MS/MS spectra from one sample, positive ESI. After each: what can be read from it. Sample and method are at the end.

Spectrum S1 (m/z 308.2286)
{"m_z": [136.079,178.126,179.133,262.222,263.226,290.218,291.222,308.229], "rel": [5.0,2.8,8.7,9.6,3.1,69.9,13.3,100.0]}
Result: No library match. No confident formula. Losses from the precursor: H2O to 290.218, CH2O2 to 262.222. Retention 254 s.

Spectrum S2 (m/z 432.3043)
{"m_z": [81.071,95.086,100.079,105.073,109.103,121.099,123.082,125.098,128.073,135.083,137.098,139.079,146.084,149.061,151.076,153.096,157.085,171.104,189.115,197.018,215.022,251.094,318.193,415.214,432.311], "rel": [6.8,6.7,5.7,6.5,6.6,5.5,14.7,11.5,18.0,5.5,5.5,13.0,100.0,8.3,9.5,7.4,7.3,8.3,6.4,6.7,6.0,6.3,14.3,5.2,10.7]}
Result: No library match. No confident formula. Fragments with one fitting formula: 137.098 C9H13O+, 123.082 C8H11O+, 109.103 C8H13+, 95.086 C7H11+, 81.071 C6H9+. Retention 257 s.

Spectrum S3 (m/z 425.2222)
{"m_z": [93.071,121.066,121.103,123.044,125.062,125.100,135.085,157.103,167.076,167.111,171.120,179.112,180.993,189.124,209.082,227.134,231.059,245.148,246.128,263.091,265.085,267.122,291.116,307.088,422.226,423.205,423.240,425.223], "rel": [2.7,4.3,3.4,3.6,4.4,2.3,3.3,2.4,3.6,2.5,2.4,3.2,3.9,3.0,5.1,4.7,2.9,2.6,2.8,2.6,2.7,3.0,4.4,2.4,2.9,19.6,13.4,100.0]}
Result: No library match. No confident formula. Fragments with one fitting formula: 121.103 C9H13+, 93.071 C7H9+. Retention 265 s.

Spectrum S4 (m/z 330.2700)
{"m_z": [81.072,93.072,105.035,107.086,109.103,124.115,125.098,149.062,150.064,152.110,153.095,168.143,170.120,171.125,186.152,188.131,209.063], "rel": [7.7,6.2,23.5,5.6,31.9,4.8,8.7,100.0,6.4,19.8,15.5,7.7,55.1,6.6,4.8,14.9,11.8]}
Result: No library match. No confident formula. Fragments with one fitting formula: 109.103 C8H13+, 107.086 C8H11+, 81.072 C6H9+. Retention 275 s.

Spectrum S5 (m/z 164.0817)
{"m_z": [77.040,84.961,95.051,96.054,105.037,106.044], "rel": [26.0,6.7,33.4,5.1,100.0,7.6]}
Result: Tentative composition C8H10N3O+. Much of the strong signal is not assigned to this ion. Retention 275 s.

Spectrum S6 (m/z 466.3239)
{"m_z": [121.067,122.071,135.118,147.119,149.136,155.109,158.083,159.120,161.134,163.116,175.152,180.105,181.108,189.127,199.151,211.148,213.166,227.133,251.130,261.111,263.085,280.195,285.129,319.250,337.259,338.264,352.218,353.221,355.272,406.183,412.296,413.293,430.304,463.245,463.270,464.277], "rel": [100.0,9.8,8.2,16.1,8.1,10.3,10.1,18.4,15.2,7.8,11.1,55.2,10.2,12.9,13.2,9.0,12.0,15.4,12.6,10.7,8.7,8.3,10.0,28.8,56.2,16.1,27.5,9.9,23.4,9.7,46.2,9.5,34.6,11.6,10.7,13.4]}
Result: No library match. No confident formula. Losses from the precursor: 2 H2O to 430.304, 3 H2O to 412.296. Fragments with one fitting formula: 135.118 C10H15+. Retention 277 s.

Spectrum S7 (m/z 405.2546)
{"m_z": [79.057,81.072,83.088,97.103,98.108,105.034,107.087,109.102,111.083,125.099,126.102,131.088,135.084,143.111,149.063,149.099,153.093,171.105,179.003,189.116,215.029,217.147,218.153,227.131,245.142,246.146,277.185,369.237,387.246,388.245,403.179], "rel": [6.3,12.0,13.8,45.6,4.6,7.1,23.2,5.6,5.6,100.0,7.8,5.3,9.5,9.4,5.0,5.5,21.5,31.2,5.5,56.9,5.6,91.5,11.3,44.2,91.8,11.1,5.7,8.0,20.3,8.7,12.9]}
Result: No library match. No confident formula. Losses from the precursor: H2O to 387.246. Fragments with one fitting formula: 109.102 C8H13+, 107.087 C8H11+, 97.103 C7H13+. Retention 279 s.

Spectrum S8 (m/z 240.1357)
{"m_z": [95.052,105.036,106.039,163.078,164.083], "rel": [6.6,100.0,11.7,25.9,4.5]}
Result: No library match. Formula candidates: C11H18N3O3+ (70% of fragment height). Retention 281 s.

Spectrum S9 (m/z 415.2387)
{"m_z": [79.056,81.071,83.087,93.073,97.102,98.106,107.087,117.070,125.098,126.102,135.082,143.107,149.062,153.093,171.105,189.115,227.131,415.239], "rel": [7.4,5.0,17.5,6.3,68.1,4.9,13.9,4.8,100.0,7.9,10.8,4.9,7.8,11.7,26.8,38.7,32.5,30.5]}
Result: Tentative composition C21H35O8+. Confidence 0.67. Retention 289 s.
Annotated peaks: 79.056: C6H7+ | 81.071: C6H9+ | 83.087: C6H11+ | 97.102: C7H13+ | 107.087: C8H11+ | 117.070: C9H9+ | 125.098: C8H13O+ | 135.082: C9H11O+ | 143.107: C8H15O2+

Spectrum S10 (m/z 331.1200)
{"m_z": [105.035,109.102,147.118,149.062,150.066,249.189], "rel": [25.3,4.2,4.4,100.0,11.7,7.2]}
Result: Tentative composition C18H19O6+. A better scan would help confirm this. Much of the strong signal is not assigned to this ion. Retention 290 s.

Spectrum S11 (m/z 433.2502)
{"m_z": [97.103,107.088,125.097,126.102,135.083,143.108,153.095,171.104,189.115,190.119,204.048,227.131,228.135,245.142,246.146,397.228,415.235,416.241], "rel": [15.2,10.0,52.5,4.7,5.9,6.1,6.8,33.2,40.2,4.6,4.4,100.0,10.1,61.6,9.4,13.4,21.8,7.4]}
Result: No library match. No confident formula. Losses from the precursor: 2 H2O to 397.228. Fragments with one fitting formula: 97.103 C7H13+. Retention 291 s.

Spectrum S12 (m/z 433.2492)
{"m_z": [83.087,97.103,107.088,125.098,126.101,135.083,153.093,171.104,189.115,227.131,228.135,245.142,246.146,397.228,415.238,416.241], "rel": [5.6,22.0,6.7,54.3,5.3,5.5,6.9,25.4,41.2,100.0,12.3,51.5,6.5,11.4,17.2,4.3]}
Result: Tentative composition C21H37O9+. A better scan would help confirm this. Much of the strong signal is not assigned to this ion. Retention 293 s.

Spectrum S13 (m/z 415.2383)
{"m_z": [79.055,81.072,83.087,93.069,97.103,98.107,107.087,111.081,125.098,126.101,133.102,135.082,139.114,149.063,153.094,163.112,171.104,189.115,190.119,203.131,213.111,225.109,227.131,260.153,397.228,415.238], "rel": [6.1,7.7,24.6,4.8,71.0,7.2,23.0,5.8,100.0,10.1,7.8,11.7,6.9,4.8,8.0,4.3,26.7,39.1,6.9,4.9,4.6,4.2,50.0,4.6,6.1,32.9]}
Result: Tentative composition C21H35O8+. Confidence 0.67. Retention 294 s.
Annotated peaks: 79.055: C6H7+ | 81.072: C6H9+ | 83.087: C6H11+ | 93.069: C7H9+ | 97.103: C7H13+ | 107.087: C8H11+ | 111.081: C7H11O+ | 125.098: C8H13O+ | 133.102: C10H13+ | 135.082: C9H11O+ | 163.112: C11H15O+ | 213.111: C11H17O4+ | 397.228: C21H33O7+ loss of H2O | 415.238: C21H35O8+ (precursor)

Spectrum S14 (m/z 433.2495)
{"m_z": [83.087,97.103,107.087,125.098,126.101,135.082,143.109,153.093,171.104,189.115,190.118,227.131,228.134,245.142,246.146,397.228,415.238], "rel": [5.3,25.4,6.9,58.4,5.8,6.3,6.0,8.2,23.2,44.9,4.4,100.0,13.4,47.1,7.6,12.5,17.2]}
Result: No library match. No confident formula. Losses from the precursor: H2O to 415.238, 2 H2O to 397.228. Fragments with one fitting formula: 143.109 C8H15O2+, 107.087 C8H11+, 97.103 C7H13+, 83.087 C6H11+. Retention 294 s.

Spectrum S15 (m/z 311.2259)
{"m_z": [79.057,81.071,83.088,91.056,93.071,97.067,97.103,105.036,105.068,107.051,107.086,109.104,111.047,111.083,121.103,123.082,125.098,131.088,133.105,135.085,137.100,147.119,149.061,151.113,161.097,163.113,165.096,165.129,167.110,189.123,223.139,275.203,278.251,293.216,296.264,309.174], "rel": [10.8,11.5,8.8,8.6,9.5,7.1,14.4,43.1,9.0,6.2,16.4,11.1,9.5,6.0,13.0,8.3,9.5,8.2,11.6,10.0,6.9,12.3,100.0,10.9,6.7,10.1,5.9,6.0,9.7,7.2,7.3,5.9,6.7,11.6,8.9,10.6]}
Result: Composition C18H31O4+; not identified further. A better scan would help confirm this. Confidence 0.94. Retention 296 s.
Annotated peaks: 81.071: C6H9+ | 91.056: C7H7+ | 93.071: C7H9+ | 97.067: C6H9O+ | 97.103: C7H13+ | 105.036: C7H5O+ | 107.051: C7H7O+ | 107.086: C8H11+ | 121.103: C9H13+ | 123.082: C8H11O+ | 125.098: C8H13O+ | 149.061: C9H9O2+ | 151.113: C10H15O+ | 161.097: C11H13O+ | 163.113: C11H15O+ | 165.129: C11H17O+ | 275.203: C18H27O2+ loss of 2 H2O

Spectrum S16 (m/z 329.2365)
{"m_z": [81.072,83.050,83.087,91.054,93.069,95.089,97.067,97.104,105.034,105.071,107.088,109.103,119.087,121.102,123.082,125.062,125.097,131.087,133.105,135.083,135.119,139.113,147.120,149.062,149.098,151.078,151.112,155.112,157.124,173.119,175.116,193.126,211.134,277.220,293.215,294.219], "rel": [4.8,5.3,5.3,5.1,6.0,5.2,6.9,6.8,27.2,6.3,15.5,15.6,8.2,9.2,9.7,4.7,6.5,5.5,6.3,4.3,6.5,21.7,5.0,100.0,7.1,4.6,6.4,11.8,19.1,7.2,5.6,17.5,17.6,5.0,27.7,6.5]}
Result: Tentatively the lipid FA 18:2;O3 (C18H32O5, [M+H]+). Confidence 0.57. Retention 299 s.
Annotated peaks: 81.072: C6H9+ | 83.050: C5H7O+ | 83.087: C6H11+ | 91.054: C7H7+ | 93.069: C7H9+ | 105.034: C7H5O+ | 105.071: C8H9+ | 107.088: C8H11+ | 109.103: C8H13+ | 119.087: C9H11+ | 121.102: C9H13+ | 123.082: C8H11O+ | 125.062: C7H9O2+ | 125.097: C8H13O+ | 131.087: C10H11+ | 135.119: C10H15+ | 139.113: C9H15O+ | 149.062: C9H9O2+ | 149.098: C10H13O+ | 151.078: C9H11O2+ | 151.112: C10H15O+ | 157.124: C9H17O2+ | 173.119: C9H17O3+ | 211.134: C12H19O3+ | 293.215: C18H29O3+ loss of 2 H2O

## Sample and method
Organism or sample type: Homo sapiens
Mass spectrometer: maXis
Preparation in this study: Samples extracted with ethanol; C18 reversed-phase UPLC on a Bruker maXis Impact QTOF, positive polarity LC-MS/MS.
Sample: clinical group: healthy late preterm infant; material: feces; method: C18 RP-UPLC maXis Impact positive mode
Keywords: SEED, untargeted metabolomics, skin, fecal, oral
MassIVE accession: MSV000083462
